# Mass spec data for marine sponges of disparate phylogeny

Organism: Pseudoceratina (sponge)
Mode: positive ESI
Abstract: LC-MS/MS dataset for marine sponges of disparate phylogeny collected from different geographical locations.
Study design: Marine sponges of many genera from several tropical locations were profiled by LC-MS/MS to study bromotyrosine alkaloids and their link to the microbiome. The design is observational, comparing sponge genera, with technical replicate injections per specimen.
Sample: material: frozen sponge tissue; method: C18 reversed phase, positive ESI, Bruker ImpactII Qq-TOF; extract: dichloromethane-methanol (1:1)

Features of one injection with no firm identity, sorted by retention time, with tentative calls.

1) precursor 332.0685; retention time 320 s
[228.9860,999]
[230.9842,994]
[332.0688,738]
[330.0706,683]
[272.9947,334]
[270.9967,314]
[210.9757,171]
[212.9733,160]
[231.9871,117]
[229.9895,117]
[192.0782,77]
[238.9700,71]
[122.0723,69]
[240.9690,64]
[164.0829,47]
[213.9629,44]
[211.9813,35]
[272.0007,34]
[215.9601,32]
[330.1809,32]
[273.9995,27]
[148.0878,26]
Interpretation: Tentative composition C18H15KNO3+. This ion alone may not settle the call. Some main peaks are unassigned, so the spectrum may be mixed.

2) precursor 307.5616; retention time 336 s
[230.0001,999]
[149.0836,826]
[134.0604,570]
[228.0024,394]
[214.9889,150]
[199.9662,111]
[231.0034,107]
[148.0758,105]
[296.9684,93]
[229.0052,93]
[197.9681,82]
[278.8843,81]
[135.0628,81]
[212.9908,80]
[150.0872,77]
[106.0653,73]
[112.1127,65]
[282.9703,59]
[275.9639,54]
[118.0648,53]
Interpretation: Small ions: 106.0653 C7H8N+. Formula: undetermined. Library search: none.

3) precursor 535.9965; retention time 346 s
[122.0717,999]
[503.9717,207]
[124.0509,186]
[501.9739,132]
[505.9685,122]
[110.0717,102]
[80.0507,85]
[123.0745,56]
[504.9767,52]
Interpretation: Losses from the precursor: CH4O to 503.9717. Small ions: 80.0507 C5H6N+. Formula: undetermined. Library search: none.
